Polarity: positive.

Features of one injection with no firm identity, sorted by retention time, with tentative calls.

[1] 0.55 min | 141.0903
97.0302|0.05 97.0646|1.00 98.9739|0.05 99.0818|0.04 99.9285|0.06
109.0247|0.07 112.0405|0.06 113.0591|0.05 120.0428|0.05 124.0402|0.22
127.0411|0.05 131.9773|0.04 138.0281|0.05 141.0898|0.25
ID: Ion formula C8H13O2+; adduct and structure open. This scan alone may not settle the call.
Assigned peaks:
- m/z 141.0898 C8H13O2+ (precursor)
- m/z 113.0591 C6H9O2+ loss of C2H4
- m/z 97.0646 C6H9O+ loss of C2H4O

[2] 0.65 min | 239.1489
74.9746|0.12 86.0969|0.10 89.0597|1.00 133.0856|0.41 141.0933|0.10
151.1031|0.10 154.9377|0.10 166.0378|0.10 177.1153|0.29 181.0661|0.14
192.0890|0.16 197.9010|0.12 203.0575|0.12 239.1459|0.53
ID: Fragments with one fitting formula: 133.0856 C6H13O3+, 89.0597 C4H9O2+, 86.0969 C5H12N+. Commonly read as 133.0856 (polyethylene glycol unit), 89.0597 (polyethylene glycol unit), though other structures fit. No formula scored well. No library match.

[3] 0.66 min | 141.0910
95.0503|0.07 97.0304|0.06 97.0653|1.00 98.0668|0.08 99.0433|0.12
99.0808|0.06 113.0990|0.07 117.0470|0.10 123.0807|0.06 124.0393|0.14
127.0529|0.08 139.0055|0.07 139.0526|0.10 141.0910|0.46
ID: Ion formula C8H13O2+; adduct and structure open. This scan alone may not settle the call.
Assigned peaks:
- m/z 141.0910 C8H13O2+ (precursor)
- m/z 123.0807 C8H11O+ loss of H2O
- m/z 99.0808 C6H11O+ loss of C2H2O
- m/z 99.0433 C5H7O2+ loss of C3H6
- m/z 97.0653 C6H9O+ loss of C2H4O

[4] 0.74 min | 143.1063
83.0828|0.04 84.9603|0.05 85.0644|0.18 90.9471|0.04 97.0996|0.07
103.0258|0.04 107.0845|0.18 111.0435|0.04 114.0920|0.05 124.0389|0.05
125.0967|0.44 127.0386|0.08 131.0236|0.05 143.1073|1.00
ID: Likely formula C8H14O2 ([M+H]+, ion C8H15O2+). This scan alone may not settle the call.
Assigned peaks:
- m/z 143.1073 C8H15O2+ (precursor)
- m/z 125.0967 C8H13O+ loss of H2O
- m/z 107.0845 C8H11+ loss of 2 H2O
- m/z 85.0644 C5H9O+ loss of C3H6O
Possible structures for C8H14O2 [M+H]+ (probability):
- gamma-Octanolactone, CCCCC1CCC(=O)O1, p=20%
- 5,7-dimethyloxepan-2-one, CC1CCC(=O)OC(C)C1, p=4%
- 4-butyloxolan-2-one, CCCCC1COC(=O)C1, p=4%
- something else, p=72%

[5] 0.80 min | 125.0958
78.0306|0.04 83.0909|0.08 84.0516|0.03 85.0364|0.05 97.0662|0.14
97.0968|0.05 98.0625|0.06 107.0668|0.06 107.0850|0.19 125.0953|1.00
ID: Best ion formula, uncertain: C8H13O+.

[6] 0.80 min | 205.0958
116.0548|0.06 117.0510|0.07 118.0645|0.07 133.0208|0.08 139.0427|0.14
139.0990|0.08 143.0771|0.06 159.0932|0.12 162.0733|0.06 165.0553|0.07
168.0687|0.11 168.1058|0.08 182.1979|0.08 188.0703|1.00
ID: Precursor loses NH3 to 188.0703. Fragments with one fitting formula: 118.0645 C8H8N+. No formula scored well. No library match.

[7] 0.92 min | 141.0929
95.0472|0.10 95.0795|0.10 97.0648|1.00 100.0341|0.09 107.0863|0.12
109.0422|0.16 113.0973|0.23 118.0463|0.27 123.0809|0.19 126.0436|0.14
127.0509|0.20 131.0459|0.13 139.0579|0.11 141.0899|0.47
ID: Precursor loses CO to 113.0973. Fragments with one fitting formula: 123.0809 C8H11O+, 97.0648 C6H9O+. No formula scored well. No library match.

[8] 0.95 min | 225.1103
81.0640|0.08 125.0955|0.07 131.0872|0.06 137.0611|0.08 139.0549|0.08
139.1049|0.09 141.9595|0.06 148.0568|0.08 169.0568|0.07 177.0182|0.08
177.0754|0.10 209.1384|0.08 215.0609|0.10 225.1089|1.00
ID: Best ion formula, uncertain: C10H18NaO4+. This scan alone may not settle the call.

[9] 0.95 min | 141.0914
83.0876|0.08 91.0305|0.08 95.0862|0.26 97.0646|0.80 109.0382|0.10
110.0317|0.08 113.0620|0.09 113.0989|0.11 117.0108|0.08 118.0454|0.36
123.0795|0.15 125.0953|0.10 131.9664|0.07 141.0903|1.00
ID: Ion formula C8H13O2+; adduct and structure open. This scan alone may not settle the call.
Assigned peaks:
- m/z 141.0903 C8H13O2+ (precursor)
- m/z 123.0795 C8H11O+ loss of H2O
- m/z 97.0646 C6H9O+ loss of C2H4O
- m/z 95.0862 C7H11+ loss of CH2O2

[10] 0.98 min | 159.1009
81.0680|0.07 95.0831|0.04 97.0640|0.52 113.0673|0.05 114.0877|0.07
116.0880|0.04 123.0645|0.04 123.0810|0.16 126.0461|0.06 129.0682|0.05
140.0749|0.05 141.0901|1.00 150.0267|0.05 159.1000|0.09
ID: Ion formula C8H15O3+; adduct and structure open. This scan alone may not settle the call.
Assigned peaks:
- m/z 159.1000 C8H15O3+ (precursor)
- m/z 141.0901 C8H13O2+ loss of H2O
- m/z 123.0810 C8H11O+ loss of 2 H2O
- m/z 97.0640 C6H9O+ loss of C2H6O2

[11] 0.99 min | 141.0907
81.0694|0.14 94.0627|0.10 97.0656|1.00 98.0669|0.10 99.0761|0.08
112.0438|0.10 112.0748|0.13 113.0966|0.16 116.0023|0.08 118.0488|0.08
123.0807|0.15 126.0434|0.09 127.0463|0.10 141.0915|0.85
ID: Ion formula C8H13O2+; adduct and structure open. This scan alone may not settle the call.
Assigned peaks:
- m/z 141.0915 C8H13O2+ (precursor)
- m/z 123.0807 C8H11O+ loss of H2O
- m/z 113.0966 C7H13O+ loss of CO
- m/z 97.0656 C6H9O+ loss of C2H4O
- m/z 81.0694 C6H9+ loss of C2H4O2

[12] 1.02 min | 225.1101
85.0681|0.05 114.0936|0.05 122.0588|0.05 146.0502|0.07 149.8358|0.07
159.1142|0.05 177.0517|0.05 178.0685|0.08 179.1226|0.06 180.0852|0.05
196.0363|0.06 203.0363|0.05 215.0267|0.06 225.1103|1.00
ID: Best ion formula, uncertain: C10H18NaO4+. This scan alone may not settle the call.

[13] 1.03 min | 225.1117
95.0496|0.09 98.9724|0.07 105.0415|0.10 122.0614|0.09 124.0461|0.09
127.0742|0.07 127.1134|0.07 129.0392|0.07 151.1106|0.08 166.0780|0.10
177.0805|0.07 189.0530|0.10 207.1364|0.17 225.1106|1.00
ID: Best ion formula, uncertain: C12H17O4+. This scan alone may not settle the call.

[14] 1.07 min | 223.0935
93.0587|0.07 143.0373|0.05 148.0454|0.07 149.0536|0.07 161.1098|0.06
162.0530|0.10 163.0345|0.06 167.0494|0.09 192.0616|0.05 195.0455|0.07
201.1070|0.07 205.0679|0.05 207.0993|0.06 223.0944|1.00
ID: Best ion formula, uncertain: C10H16NaO4+. This scan alone may not settle the call.

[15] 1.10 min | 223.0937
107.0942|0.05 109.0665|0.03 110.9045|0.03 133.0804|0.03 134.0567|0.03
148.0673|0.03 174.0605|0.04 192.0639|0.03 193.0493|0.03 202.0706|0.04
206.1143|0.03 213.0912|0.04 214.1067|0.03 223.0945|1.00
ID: Best ion formula, uncertain: C10H16NaO4+. This scan alone may not settle the call.

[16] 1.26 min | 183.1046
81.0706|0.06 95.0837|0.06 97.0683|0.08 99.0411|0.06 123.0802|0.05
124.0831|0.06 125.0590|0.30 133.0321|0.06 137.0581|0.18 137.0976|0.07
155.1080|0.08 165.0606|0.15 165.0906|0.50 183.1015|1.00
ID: No formula scored well. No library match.

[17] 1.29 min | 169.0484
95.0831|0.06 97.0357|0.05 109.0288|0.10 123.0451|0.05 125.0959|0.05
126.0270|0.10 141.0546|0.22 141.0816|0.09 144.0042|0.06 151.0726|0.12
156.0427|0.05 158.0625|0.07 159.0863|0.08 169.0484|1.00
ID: Fragments with one fitting formula: 141.0546 C7H9O3+, 109.0288 C6H5O2+. No formula scored well. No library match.

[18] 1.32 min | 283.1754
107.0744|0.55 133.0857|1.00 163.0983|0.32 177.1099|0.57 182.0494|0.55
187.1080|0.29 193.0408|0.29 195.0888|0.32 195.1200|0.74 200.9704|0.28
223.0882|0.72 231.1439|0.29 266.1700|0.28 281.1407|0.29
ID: Best ion formula, uncertain: C12H27O7+. This scan alone may not settle the call.

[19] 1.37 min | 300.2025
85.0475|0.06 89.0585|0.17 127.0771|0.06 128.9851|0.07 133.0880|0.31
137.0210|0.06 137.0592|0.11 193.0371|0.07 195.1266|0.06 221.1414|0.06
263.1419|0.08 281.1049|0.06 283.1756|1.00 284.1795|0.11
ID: Best ion formula, uncertain: C12H30NO7+. This scan alone may not settle the call.
Assigned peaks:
- m/z 283.1756 C12H27O7+ loss of NH3
- m/z 137.0592 C8H9O2+ loss of C4H21NO5

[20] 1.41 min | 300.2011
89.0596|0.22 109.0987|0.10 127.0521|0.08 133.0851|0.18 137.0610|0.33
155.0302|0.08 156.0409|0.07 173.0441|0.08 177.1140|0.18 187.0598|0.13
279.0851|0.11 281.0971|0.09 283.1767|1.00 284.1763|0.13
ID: Best ion formula, uncertain: C12H30NO7+. This scan alone may not settle the call.

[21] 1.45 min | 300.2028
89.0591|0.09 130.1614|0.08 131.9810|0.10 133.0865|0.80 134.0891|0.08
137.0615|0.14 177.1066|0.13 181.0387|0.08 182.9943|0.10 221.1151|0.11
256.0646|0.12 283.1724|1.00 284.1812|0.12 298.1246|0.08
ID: Best ion formula, uncertain: C12H30NO7+. This scan alone may not settle the call.

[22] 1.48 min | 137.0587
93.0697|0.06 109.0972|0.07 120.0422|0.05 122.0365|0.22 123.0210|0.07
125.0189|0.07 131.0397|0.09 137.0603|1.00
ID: Precursor loses CO2 to 93.0697. Fragments with one fitting formula: 93.0697 C7H9+. No formula scored well. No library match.

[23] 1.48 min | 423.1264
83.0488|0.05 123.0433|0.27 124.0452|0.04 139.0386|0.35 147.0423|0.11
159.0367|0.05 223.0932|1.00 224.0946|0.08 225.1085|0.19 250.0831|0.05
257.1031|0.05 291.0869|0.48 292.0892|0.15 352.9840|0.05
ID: Best ion formula, uncertain: C20H23O10+. Much of the strong signal is not assigned to this ion.

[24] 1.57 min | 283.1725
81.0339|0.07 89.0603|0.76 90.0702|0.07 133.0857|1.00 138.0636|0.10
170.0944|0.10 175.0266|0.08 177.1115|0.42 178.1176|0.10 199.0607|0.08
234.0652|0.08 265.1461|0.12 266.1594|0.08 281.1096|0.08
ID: Fragments with one fitting formula: 89.0603 C4H9O2+, 81.0339 C5H5O+. Commonly read as 89.0603 (polyethylene glycol unit), though other structures fit. No formula scored well. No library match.

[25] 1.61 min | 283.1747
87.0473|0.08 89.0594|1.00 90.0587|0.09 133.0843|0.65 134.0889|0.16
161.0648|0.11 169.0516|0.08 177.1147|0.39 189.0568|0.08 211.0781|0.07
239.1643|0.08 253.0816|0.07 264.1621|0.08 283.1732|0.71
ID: Tentatively Hexaethylene glycol, OCCOCCOCCOCCOCCOCCO (C12H26O7, [M+H]+).

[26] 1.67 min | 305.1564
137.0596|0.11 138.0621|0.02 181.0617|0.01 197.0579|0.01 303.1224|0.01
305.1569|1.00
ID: Tentatively Hexaethylene glycol, OCCOCCOCCOCCOCCOCCO (C12H26O7, [M+Na]+). This ion alone may not settle the call.
Assigned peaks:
- m/z 305.1569 C12H26NaO7+ (precursor)
- m/z 137.0596 C8H9O2+ loss of C4H17NaO5

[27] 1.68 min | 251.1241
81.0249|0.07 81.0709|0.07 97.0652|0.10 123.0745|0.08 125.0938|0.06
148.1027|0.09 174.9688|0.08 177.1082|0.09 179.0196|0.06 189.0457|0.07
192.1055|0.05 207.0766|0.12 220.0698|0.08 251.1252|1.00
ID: Best ion formula, uncertain: C12H20NaO4+. This scan alone may not settle the call.

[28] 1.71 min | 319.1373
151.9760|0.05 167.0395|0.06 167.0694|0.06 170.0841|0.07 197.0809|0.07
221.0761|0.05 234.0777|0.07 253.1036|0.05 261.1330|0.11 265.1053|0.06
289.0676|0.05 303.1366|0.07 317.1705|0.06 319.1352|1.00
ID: Best ion formula, uncertain: C12H24NaO8+. This scan alone may not settle the call.

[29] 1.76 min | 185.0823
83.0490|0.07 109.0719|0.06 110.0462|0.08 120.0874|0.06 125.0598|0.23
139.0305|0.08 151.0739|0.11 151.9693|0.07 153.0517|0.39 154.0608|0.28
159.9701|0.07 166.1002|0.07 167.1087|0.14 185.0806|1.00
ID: Fragments with one fitting formula: 125.0598 C7H9O2+, 83.0490 C5H7O+. No formula scored well. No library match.
